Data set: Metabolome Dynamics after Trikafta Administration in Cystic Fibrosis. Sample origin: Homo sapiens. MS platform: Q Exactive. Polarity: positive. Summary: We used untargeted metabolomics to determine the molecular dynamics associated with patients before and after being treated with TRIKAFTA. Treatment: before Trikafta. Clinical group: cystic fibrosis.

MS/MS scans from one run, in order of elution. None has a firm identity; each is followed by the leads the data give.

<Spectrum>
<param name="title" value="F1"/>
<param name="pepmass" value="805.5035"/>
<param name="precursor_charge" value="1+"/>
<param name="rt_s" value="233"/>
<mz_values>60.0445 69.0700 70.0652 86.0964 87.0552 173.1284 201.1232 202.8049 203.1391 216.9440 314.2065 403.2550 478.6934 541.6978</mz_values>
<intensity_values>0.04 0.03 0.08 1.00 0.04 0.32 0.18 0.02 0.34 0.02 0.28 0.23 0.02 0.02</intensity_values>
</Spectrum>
Likely formula C18H34N4O6 ([2M+H]+, ion C36H69N8O12+). This ion alone may not settle the call.
Assigned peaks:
314.2065 = C15H28N3O4+
203.1391 = C9H19N2O3+
201.1232 = C9H17N2O3+
173.1284 = C8H17N2O2+
86.0964 = C5H12N+
70.0652 = C4H8N+
60.0445 = C2H6NO+

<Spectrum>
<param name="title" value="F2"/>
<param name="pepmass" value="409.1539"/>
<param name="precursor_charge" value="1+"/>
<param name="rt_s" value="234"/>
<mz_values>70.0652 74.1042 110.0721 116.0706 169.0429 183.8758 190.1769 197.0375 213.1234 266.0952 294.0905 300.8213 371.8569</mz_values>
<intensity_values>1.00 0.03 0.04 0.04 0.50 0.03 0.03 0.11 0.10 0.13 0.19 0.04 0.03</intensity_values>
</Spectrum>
Fragments with one fitting formula: 70.0652 C4H8N+. Candidate ion formulas, none certain: C18H25N4O5S+, score 0.50. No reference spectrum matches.

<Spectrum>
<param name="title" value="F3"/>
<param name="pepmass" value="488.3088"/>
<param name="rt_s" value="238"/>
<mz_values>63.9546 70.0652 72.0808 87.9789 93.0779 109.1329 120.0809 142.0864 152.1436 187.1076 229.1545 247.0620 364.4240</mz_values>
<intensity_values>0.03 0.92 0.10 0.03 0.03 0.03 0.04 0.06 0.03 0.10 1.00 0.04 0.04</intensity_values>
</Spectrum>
Likely formula C22H41N5O7 ([M+H]+, ion C22H42N5O7+). A better scan would help confirm this.
Assigned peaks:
229.1545 = C11H21N2O3+
187.1076 = C8H15N2O3+
142.0864 = C7H12NO2+
120.0809 = C8H10N+
72.0808 = C4H10N+
70.0652 = C4H8N+

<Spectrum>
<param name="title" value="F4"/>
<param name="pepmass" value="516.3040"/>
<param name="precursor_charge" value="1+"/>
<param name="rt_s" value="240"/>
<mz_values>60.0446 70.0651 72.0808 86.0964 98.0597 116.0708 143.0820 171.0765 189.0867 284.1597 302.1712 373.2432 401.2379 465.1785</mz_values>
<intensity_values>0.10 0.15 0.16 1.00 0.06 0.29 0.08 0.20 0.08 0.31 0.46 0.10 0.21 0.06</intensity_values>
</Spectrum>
Best ion formula, uncertain: C23H42N5O8+.
Assigned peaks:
401.2379 = C18H33N4O6+
373.2432 = C17H33N4O5+
302.1712 = C13H24N3O5+
284.1597 = C13H22N3O4+
189.0867 = C7H13N2O4+
171.0765 = C7H11N2O3+
143.0820 = C6H11N2O2+
116.0708 = C5H10NO2+
98.0597 = C5H8NO+
86.0964 = C5H12N+
72.0808 = C4H10N+
70.0651 = C4H8N+
60.0446 = C2H6NO+

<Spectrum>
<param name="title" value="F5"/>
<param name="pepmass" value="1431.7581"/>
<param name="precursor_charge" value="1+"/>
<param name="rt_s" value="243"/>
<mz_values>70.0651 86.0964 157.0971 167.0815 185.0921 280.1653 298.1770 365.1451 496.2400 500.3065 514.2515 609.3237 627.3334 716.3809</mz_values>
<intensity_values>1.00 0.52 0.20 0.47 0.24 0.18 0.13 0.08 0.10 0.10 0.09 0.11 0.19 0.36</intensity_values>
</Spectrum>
Likely formula C31H53N7O12 ([2M+H]+, ion C62H107N14O24+). This ion alone may not settle the call.
Assigned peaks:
280.1653 = C14H22N3O3+
185.0921 = C8H13N2O3+
167.0815 = C8H11N2O2+
157.0971 = C7H13N2O2+
86.0964 = C5H12N+
70.0651 = C4H8N+

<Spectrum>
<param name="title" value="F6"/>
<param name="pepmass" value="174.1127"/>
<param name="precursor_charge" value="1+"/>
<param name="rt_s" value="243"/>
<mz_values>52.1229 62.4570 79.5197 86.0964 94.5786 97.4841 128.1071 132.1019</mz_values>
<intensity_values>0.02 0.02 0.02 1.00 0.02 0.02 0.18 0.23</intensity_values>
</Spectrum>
Tentatively N-acetyl-l-leucine, CC(=O)NC(CC(C)C)C(=O)O or a related isomer (C8H15NO3, [M+H]+).
Assigned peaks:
132.1019 = C6H14NO2+
128.1071 = C7H14NO+
86.0964 = C5H12N+
Chance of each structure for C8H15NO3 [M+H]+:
63% N-acetyl-l-leucine, CC(=O)NC(CC(C)C)C(=O)O
6% N-Acetyl-allo-isoleucine, CCC(C)C(NC(C)=O)C(=O)O
6% N-acetyl-d-norleucine, CCCCC(NC(C)=O)C(=O)O
25% something else

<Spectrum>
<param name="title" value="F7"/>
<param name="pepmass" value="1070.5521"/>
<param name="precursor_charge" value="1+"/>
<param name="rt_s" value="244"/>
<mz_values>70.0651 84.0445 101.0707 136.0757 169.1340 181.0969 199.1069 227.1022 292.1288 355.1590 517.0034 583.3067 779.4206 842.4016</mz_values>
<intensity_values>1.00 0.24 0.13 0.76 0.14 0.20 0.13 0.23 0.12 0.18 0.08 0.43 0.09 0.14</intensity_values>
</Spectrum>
Fragments with one fitting formula: 169.1340 C9H17N2O+, 136.0757 C8H10NO+, 101.0707 C4H9N2O+, 84.0445 C4H6NO+, 70.0651 C4H8N+. Formula: undetermined. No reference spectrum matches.

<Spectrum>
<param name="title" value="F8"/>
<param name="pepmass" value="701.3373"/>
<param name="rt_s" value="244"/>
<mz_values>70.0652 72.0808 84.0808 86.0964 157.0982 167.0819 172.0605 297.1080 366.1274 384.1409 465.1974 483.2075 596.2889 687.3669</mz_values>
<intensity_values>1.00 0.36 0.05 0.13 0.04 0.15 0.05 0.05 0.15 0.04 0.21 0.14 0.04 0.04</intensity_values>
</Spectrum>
Fragments with one fitting formula: 167.0819 C8H11N2O2+, 86.0964 C5H12N+, 72.0808 C4H10N+, 70.0652 C4H8N+. Formula: undetermined. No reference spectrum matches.

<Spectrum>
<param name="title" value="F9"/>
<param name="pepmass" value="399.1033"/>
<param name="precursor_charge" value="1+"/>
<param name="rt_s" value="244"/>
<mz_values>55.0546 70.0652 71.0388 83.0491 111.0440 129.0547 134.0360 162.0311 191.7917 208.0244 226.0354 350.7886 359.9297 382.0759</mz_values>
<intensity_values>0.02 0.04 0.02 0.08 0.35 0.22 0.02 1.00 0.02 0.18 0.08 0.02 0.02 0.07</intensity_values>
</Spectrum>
Candidate ion formulas, none certain: C16H19N2O10+, score 0.90. If right, neutral C16H18N2O10, [M+H]+. If C16H19N2O10+: fragments: 382.0759 C16H16NO10+, 226.0354 C9H8NO6+, 208.0244 C9H6NO5+, 129.0547 C6H9O3+, 111.0440 C6H7O2+, 83.0491 C5H7O+. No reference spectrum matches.

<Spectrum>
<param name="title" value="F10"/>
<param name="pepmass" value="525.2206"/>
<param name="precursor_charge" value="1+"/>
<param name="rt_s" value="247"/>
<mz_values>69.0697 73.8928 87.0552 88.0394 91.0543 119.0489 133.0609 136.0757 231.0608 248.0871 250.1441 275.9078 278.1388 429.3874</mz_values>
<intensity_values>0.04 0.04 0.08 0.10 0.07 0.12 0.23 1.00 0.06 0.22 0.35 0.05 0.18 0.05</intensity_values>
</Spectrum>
Fragments with one fitting formula: 136.0757 C8H10NO+, 91.0543 C7H7+, 88.0394 C3H6NO2+, 87.0552 C3H7N2O+. Formula: undetermined. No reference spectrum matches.

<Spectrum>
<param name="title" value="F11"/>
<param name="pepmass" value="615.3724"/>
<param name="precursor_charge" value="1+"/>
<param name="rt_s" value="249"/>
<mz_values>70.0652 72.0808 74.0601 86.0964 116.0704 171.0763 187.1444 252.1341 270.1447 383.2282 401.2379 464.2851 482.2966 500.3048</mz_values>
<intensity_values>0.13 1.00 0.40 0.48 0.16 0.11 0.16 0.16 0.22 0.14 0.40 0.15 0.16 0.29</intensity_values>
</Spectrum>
Best ion formula, uncertain: C28H51N6O9+.
Assigned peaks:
482.2966 = C23H40N5O6+
401.2379 = C18H33N4O6+
270.1447 = C12H20N3O4+
252.1341 = C12H18N3O3+
187.1444 = C9H19N2O2+
171.0763 = C7H11N2O3+
116.0704 = C5H10NO2+
86.0964 = C5H12N+
74.0601 = C3H8NO+
72.0808 = C4H10N+
70.0652 = C4H8N+
Chance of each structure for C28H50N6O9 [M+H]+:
12% CCC(C)C(N)C(=O)NC(C(=O)NC(CO)C(=O)NC(C(=O)NC(C(=O)N1CCCC1C(=O)O)C(C)C)C(C)C)C(C)O (in silico)
88% something else

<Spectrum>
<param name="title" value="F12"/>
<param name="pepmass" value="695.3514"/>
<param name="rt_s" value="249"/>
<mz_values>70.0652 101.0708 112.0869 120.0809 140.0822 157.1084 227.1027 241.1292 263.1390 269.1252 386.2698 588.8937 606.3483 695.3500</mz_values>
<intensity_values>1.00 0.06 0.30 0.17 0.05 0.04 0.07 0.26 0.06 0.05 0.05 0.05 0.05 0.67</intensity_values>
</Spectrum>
Fragments with one fitting formula: 120.0809 C8H10N+, 112.0869 C5H10N3+, 101.0708 C4H9N2O+, 70.0652 C4H8N+. Formula: undetermined. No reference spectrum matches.

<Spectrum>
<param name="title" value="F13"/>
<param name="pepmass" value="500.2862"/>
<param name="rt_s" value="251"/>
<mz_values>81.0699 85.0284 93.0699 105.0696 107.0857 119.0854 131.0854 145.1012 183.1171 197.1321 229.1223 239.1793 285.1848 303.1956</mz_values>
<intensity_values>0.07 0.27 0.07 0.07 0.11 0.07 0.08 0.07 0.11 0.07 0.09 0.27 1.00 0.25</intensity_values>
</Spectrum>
Likely formula C25H38O9 ([M+NH4]+, ion C25H42NO9+).
Assigned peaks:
303.1956 = C19H27O3+
239.1793 = C18H23+
229.1223 = C15H17O2+
197.1321 = C15H17+
183.1171 = C14H15+
145.1012 = C11H13+
131.0854 = C10H11+
119.0854 = C9H11+
107.0857 = C8H11+
105.0696 = C8H9+
93.0699 = C7H9+
85.0284 = C4H5O2+
81.0699 = C6H9+
Chance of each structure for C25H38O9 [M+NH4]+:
31% 2-Glucopyranosylatractyligenin, C=C1C2CCC3C4(C)CC(OC5OC(CO)C(O)C(O)C5O)CC(C(=O)O)C4CCC3(C2)C1O
69% something else

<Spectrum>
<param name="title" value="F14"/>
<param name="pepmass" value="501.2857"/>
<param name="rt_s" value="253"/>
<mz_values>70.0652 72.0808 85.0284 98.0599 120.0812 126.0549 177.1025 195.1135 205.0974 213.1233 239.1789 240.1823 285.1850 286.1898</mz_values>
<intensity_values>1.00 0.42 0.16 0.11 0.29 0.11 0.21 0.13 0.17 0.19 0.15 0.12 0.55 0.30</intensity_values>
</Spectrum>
Fragments with one fitting formula: 126.0549 C6H8NO2+, 120.0812 C8H10N+, 98.0599 C5H8NO+, 85.0284 C4H5O2+, 72.0808 C4H10N+, 70.0652 C4H8N+. Formula: undetermined. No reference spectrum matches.

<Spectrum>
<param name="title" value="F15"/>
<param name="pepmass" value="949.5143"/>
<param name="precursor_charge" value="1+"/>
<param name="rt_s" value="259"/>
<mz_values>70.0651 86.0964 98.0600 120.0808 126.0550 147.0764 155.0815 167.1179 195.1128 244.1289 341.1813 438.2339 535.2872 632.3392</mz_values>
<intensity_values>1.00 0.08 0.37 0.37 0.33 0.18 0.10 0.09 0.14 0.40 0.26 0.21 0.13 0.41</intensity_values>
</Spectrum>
Best ion formula, uncertain: C47H69N10O11+.
Assigned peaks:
244.1289 = C10H18N3O4+
195.1128 = C10H15N2O2+
167.1179 = C9H15N2O+
155.0815 = C7H11N2O2+
147.0764 = C5H11N2O3+
126.0550 = C6H8NO2+
120.0808 = C8H10N+
98.0600 = C5H8NO+
86.0964 = C5H12N+
70.0651 = C4H8N+

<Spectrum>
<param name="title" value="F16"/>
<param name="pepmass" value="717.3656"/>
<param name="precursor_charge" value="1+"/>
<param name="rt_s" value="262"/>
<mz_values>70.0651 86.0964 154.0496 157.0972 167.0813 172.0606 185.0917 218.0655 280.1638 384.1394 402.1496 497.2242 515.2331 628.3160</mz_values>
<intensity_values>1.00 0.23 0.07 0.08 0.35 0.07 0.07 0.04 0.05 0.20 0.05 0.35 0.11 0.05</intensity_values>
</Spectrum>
Best ion formula, uncertain: C31H53N6O13+. This ion alone may not settle the call.
Assigned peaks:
628.3160 = C28H46N5O11+
402.1496 = C16H24N3O9+
218.0655 = C8H12NO6+
185.0917 = C8H13N2O3+
172.0606 = C7H10NO4+
167.0813 = C8H11N2O2+
157.0972 = C7H13N2O2+
154.0496 = C7H8NO3+
86.0964 = C5H12N+
70.0651 = C4H8N+

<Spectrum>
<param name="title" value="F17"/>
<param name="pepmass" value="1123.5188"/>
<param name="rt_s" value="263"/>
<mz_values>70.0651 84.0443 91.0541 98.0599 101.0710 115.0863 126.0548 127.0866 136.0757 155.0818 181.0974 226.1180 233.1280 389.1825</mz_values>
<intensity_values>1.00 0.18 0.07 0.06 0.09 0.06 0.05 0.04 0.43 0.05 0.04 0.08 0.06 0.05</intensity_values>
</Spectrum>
Fragments with one fitting formula: 155.0818 C7H11N2O2+, 136.0757 C8H10NO+, 115.0863 C5H11N2O+, 101.0710 C4H9N2O+, 98.0599 C5H8NO+, 91.0541 C7H7+, 84.0443 C4H6NO+, 70.0651 C4H8N+. Formula: undetermined. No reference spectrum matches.

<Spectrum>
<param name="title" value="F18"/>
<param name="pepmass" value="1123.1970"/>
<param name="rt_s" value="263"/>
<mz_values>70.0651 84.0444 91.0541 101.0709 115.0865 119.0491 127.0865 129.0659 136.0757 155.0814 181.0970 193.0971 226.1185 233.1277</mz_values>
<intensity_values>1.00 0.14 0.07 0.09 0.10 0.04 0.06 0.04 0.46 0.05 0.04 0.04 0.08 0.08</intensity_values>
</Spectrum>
Fragments with one fitting formula: 136.0757 C8H10NO+, 127.0865 C6H11N2O+, 115.0865 C5H11N2O+, 101.0709 C4H9N2O+, 91.0541 C7H7+, 84.0444 C4H6NO+, 70.0651 C4H8N+. Formula: undetermined. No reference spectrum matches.

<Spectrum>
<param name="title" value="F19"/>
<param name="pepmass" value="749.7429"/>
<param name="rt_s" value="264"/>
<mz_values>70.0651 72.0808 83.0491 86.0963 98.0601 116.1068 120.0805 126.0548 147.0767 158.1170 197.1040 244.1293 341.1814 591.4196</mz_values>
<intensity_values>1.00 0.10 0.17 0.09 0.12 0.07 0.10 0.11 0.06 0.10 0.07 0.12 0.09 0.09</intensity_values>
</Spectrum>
Fragments with one fitting formula: 147.0767 C5H11N2O3+, 126.0548 C6H8NO2+, 120.0805 C8H10N+, 98.0601 C5H8NO+, 86.0963 C5H12N+, 83.0491 C5H7O+, 72.0808 C4H10N+, 70.0651 C4H8N+. Formula: undetermined. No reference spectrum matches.

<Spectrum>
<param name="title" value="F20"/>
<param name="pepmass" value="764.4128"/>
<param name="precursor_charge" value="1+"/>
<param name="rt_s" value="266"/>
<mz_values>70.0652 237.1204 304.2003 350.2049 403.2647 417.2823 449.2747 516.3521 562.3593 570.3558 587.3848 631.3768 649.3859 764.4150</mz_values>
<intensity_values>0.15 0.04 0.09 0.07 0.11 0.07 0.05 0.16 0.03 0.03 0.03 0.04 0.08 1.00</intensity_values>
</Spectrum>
Likely formula C34H59N7O11 ([M+Na]+, ion C34H59N7NaO11+).
Assigned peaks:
764.4150 = C34H59N7NaO11+ precursor
587.3848 = C25H55N4O11+
304.2003 = C15H27N3NaO2+
70.0652 = C4H8N+

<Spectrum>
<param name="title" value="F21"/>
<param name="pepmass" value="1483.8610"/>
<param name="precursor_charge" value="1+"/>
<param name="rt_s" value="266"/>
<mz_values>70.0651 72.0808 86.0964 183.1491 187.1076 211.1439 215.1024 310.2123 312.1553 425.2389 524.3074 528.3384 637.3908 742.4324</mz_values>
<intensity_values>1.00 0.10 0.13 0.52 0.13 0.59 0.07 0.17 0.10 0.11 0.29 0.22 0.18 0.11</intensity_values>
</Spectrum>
Likely formula C34H59N7O11 ([2M+H]+, ion C68H119N14O22+). This ion alone may not settle the call.
Assigned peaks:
310.2123 = C16H28N3O3+
215.1024 = C9H15N2O4+
211.1439 = C11H19N2O2+
187.1076 = C8H15N2O3+
183.1491 = C10H19N2O+
86.0964 = C5H12N+
72.0808 = C4H10N+
70.0651 = C4H8N+

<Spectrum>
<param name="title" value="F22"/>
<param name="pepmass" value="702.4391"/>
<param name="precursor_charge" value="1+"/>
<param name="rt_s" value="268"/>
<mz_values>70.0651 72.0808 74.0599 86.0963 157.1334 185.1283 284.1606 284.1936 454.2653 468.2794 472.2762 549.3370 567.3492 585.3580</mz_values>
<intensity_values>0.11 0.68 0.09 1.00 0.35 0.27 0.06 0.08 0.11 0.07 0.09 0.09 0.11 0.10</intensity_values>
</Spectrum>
Fragments with one fitting formula: 157.1334 C8H17N2O+, 86.0963 C5H12N+, 74.0599 C3H8NO+, 72.0808 C4H10N+, 70.0651 C4H8N+. Formula: undetermined. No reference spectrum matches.

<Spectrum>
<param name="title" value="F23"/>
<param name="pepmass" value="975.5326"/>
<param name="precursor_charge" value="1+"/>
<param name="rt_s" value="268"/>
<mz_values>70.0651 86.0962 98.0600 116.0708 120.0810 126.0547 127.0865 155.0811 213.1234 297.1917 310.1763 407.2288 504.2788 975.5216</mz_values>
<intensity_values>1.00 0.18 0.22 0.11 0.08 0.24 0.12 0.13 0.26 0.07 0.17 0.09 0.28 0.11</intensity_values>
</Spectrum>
Fragments with one fitting formula: 127.0865 C6H11N2O+, 120.0810 C8H10N+, 116.0708 C5H10NO2+, 98.0600 C5H8NO+, 86.0962 C5H12N+, 70.0651 C4H8N+. Formula: undetermined. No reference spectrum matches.

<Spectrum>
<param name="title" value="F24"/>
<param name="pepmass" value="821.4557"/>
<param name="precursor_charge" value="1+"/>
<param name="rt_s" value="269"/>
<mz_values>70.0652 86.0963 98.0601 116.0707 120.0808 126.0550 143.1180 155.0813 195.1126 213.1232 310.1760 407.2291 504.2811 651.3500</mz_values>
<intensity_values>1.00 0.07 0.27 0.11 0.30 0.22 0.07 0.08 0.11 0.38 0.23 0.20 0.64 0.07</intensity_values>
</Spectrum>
Likely formula C42H60N8O9 ([M+H]+, ion C42H61N8O9+).
Assigned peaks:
504.2811 = C25H38N5O6+
213.1232 = C10H17N2O3+
195.1126 = C10H15N2O2+
155.0813 = C7H11N2O2+
143.1180 = C7H15N2O+
126.0550 = C6H8NO2+
120.0808 = C8H10N+
116.0707 = C5H10NO2+
98.0601 = C5H8NO+
86.0963 = C5H12N+
70.0652 = C4H8N+

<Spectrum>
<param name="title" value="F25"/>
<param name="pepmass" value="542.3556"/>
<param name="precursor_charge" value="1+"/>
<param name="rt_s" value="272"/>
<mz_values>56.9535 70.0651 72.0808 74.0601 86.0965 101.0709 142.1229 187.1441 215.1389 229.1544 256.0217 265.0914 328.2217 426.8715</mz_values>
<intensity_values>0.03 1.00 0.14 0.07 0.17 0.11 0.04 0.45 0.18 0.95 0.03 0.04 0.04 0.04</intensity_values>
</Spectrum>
Likely formula C26H47N5O7 ([M+H]+, ion C26H48N5O7+). Likely class: Polypeptides. A better scan would help confirm this.
Assigned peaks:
328.2217 = C16H30N3O4+
229.1544 = C11H21N2O3+
215.1389 = C10H19N2O3+
187.1441 = C9H19N2O2+
142.1229 = C8H16NO+
101.0709 = C4H9N2O+
86.0965 = C5H12N+
74.0601 = C3H8NO+
72.0808 = C4H10N+
70.0651 = C4H8N+

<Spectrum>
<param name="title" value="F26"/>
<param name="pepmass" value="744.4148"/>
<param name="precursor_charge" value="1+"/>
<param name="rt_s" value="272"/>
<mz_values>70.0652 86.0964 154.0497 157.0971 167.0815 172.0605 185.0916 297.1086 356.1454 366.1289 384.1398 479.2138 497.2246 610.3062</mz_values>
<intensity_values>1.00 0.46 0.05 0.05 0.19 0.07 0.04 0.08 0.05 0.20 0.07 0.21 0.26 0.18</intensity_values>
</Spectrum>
Fragments with one fitting formula: 167.0815 C8H11N2O2+, 157.0971 C7H13N2O2+, 154.0497 C7H8NO3+, 86.0964 C5H12N+, 70.0652 C4H8N+. Formula: undetermined. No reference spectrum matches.

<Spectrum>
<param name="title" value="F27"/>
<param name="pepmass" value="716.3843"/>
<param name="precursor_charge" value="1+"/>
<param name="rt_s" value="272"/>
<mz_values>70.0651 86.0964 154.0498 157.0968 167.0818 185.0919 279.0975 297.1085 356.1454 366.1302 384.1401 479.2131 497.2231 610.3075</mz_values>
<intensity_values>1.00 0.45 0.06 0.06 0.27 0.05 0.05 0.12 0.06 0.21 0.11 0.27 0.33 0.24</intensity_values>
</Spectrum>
Best ion formula, uncertain: C31H54N7O12+. This ion alone may not settle the call.
Assigned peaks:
610.3075 = C28H44N5O10+
497.2231 = C22H33N4O9+
279.0975 = C13H15N2O5+
185.0919 = C8H13N2O3+
167.0818 = C8H11N2O2+
157.0968 = C7H13N2O2+
154.0498 = C7H8NO3+
86.0964 = C5H12N+
70.0651 = C4H8N+

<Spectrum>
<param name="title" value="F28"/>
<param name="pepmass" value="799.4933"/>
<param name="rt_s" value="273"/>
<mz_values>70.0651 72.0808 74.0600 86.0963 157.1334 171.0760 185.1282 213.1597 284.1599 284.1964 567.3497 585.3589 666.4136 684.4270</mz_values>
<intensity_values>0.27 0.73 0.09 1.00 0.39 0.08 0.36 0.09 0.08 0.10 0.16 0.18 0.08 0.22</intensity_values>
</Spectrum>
Fragments with one fitting formula: 171.0760 C7H11N2O3+, 157.1334 C8H17N2O+, 86.0963 C5H12N+, 74.0600 C3H8NO+, 72.0808 C4H10N+, 70.0651 C4H8N+. Formula: undetermined. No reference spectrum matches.

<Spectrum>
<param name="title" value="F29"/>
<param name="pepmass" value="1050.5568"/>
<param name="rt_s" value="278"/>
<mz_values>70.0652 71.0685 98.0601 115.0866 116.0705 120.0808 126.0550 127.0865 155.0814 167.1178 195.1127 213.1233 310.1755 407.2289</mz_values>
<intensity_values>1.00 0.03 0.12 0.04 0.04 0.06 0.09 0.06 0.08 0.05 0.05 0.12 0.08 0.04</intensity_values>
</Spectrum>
Fragments with one fitting formula: 155.0814 C7H11N2O2+, 127.0865 C6H11N2O+, 126.0550 C6H8NO2+, 120.0808 C8H10N+, 98.0601 C5H8NO+, 70.0652 C4H8N+. Formula: undetermined. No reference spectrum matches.
